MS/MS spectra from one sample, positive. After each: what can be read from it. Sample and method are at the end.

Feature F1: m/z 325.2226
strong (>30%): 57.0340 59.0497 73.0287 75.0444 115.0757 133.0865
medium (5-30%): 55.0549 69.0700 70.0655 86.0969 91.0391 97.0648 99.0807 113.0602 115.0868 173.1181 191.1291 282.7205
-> Fragments with one fitting formula: 115.0757 C6H11O2+, 75.0444 C3H7O2+, 73.0287 C3H5O2+, 59.0497 C3H7O+, 57.0340 C3H5O+. Candidate ion formulas, none certain: C16H29N4O3+ (score 0.08, explains 97%). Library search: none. Retention 162 s.

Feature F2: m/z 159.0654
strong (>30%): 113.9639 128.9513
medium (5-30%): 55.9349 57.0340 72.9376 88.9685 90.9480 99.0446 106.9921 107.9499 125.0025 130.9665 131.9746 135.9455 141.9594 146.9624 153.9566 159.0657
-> Ion formula C7H11O4+; adduct and structure open. This scan alone may not settle the call. Some main peaks are unassigned, so the spectrum may be mixed. Retention 173 s.

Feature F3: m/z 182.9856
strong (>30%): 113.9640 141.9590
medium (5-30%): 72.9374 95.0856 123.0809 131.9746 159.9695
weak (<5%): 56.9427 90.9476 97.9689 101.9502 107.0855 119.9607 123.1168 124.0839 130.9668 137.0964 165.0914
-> Reads as inorganic or metal-containing ion. Retention 181 s.

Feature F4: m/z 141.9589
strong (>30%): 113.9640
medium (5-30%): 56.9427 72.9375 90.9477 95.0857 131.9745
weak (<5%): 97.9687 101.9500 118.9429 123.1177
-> Reads as iron adduct ion (FeC3H4NO2+). Retention 191 s.

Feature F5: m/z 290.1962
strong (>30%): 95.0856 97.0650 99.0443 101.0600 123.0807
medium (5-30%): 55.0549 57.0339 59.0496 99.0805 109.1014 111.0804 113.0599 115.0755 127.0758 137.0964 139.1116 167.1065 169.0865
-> Assigned ions: 137.0964 C9H13O+, 123.0807 C8H11O+, 101.0600 C5H9O2+, 99.0443 C5H7O2+, 97.0650 C6H9O+, 95.0856 C7H11+. C14H28NO5+; most likely C14H24O5 as [M+NH4]+. No structure assigned. Retention 193 s.

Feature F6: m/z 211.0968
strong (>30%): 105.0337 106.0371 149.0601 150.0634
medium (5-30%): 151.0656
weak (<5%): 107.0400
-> Fragment formulas: 149.0601 C9H9O2+, 105.0337 C7H5O+. Ion formula C11H15O4+; adduct and structure open. Some main peaks are unassigned, so the spectrum may be mixed. Retention 194 s.

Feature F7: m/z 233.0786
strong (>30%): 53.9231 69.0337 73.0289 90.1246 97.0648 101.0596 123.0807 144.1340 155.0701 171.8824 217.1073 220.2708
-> Fragment formulas: 155.0701 C8H11O3+, 97.0648 C6H9O+. Ion formula probably C11H14NaO4+. Retention 194 s.

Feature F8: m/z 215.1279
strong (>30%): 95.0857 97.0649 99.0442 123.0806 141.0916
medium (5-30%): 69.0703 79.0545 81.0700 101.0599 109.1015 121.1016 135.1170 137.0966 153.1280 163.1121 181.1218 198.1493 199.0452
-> Precursor loses C6H10O4 to 69.0703. Fragments: 123.0806 C8H11O+, 99.0442 C5H7O2+, 97.0649 C6H9O+, 95.0857 C7H11+. C11H19O4+; most likely C11H18O4 as [M+H]+. No structure assigned. Retention 196 s.

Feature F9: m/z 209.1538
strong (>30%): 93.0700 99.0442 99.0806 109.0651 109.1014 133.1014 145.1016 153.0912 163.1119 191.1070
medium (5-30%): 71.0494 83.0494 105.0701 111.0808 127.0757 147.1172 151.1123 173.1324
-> Precursor loses 2 H2O to 173.1324, C2H6O to 163.1119, C4H8 to 153.0912. Main product ions: 163.1119 C11H15O+, 99.0442 C5H7O2+. C13H21O2+; most likely C13H20O2 as [M+H]+. No structure assigned. Retention 200 s.

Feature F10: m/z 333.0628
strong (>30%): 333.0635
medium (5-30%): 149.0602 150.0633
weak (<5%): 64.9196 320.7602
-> [M+Na]+ of C12H14N4O4S, probably Sulfadimethoxine, COc1cc(NS(=O)(=O)c2ccc(N)cc2)nc(OC)n1. Class: Benzene and substituted derivatives. This ion alone may not settle the call. Retention 205 s.

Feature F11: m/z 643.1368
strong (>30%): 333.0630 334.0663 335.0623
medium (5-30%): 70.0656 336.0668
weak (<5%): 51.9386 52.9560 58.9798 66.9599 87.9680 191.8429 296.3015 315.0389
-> Ion formula probably C24H28N8NaO8S2+. Retention 205 s.

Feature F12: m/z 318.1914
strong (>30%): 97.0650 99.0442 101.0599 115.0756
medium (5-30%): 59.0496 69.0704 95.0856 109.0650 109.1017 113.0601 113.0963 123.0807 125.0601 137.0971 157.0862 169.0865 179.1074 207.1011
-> Fragment formulas: 115.0756 C6H11O2+, 101.0599 C5H9O2+, 99.0442 C5H7O2+, 97.0650 C6H9O+. C15H28NO6+; most likely C15H24O6 as [M+NH4]+. No structure assigned. Retention 206 s.
Chance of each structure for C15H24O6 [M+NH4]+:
CC=COC1C(C2COC(C)(C)O2)OC2OC(C)(C)OC21: 11%
other: 89%

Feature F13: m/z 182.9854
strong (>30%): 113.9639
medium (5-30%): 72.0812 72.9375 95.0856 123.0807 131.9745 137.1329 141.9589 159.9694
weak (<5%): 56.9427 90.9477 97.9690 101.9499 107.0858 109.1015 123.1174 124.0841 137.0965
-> Reads as iron adduct ion (FeC5H7N2O2+). Retention 208 s.

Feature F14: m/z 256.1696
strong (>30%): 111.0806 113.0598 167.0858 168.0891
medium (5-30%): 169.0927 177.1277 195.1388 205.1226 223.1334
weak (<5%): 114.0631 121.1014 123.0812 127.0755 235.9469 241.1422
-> Fragment formulas: 167.0858 C13H11+, 111.0806 C7H11O+. Ion formula probably C17H22NO+. Some main peaks are unassigned, so the spectrum may be mixed. Retention 209 s.

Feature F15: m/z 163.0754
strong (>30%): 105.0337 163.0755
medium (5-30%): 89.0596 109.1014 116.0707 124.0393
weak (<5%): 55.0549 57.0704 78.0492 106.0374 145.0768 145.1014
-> C10H11O2+; most likely C10H10O2 as [M+H]+. No structure assigned. This scan alone may not settle the call. Retention 217 s.
Chance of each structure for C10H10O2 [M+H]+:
1-hexa-1,3,5-triynoxybutan-2-ol, C#CC#CC#COCC(O)CC: 25%
Allyl benzoate, C=CCOC(=O)c1ccccc1: 10%
Benzoylacetone, CC(=O)CC(=O)c1ccccc1: 9%
other: 56%

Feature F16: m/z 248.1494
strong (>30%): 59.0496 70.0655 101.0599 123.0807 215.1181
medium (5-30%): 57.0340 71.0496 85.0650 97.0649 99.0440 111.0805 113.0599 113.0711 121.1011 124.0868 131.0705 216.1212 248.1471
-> Ion formula C11H22NO5+; adduct and structure open. This scan alone may not settle the call. Retention 224 s.

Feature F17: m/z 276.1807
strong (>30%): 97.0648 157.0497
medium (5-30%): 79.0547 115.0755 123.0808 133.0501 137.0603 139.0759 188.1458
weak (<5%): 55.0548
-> Fragment formulas: 133.0501 C5H9O4+, 123.0808 C8H11O+, 115.0755 C6H11O2+, 97.0648 C6H9O+. Ion formula probably C13H26NO5+. Some main peaks are unassigned, so the spectrum may be mixed. Retention 225 s.

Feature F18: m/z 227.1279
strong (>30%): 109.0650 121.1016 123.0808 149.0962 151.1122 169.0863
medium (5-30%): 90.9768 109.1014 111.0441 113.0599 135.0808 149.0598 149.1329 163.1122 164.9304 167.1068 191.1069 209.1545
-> Precursor loses 2 H2O to 191.1069, C2H4O2 to 167.1068, CH2O2 + H2O to 163.1122. Fragments: 169.0863 C9H13O3+, 123.0808 C8H11O+, 121.1016 C9H13+. C12H19O4+; most likely C12H18O4 as [M+H]+. No structure assigned. Retention 228 s.

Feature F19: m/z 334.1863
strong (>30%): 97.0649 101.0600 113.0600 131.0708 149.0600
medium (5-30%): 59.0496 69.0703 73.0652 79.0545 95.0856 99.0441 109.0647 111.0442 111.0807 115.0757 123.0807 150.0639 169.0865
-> Main product ions: 149.0600 C9H9O2+, 131.0708 C6H11O3+, 113.0600 C6H9O2+, 101.0600 C5H9O2+, 97.0649 C6H9O+, 95.0856 C7H11+. C15H28NO7+; most likely C15H24O7 as [M+NH4]+. No structure assigned. Retention 229 s.
Chance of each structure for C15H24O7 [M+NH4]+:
CC1(C)OCC(C2OC(C)(C)OC2C2OC(C)(C)OC2=O)O1: 11%
other: 89%

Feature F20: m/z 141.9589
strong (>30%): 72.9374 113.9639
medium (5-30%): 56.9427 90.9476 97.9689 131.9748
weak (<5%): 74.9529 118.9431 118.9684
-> Reads as inorganic or metal-containing ion. Retention 230 s.

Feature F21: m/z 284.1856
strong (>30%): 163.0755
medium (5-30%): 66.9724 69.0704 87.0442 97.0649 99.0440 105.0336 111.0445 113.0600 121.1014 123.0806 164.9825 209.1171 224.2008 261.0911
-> Ion formula C15H26NO4+; adduct and structure open. This scan alone may not settle the call. Some main peaks are unassigned, so the spectrum may be mixed. Retention 231 s.

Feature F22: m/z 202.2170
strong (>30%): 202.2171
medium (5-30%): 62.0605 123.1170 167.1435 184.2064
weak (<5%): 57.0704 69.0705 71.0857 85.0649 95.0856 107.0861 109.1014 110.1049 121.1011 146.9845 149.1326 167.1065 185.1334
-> Precursor loses H2O to 184.2064. Main product ions: 184.2064 C12H26N+, 109.1014 C8H13+, 62.0605 C2H8NO+, 57.0704 C4H9+. C12H28NO+; most likely C12H27NO as [M+H]+. No structure assigned. Retention 233 s.

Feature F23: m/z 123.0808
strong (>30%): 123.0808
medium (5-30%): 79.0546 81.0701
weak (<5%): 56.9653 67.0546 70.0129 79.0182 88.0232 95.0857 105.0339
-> Precursor loses CO to 95.0857, C2H2O to 81.0701. C8H11O+; most likely C8H10O as [M+H]+. No structure assigned. This scan alone may not settle the call. Retention 239 s.
Chance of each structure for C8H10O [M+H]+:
4-Ethylphenol, CCc1ccc(O)cc1: 11%
1-Phenylethanol, CC(O)c1ccccc1: 6%
2-Ethylphenol, CCc1ccccc1O: 3%
2-Methylbenzyl alcohol, Cc1ccccc1CO: 3%
other: 77%

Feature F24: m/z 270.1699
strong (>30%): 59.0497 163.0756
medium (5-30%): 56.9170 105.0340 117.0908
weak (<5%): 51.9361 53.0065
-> Ion formula probably C14H24NO4+. This scan alone may not settle the call. Some main peaks are unassigned, so the spectrum may be mixed. Retention 242 s.

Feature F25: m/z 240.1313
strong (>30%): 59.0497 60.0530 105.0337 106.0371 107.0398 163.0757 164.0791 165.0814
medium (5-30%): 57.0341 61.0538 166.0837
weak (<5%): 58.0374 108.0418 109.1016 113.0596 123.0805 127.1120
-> Ion formula C13H19O4+; adduct and structure open. The selected precursor is its M+1 isotope peak. Retention 242 s.

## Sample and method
Source: Homo sapiens
Mass spectrometer: Q Exactive
Treatment: no bleaching (control)
Method: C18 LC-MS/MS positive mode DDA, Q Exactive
Material: tooth crown (enamel and dentin)
Dataset: phase 3 300 human teeth samples
Tags: teeth, Specialized metabolites, Bleaching
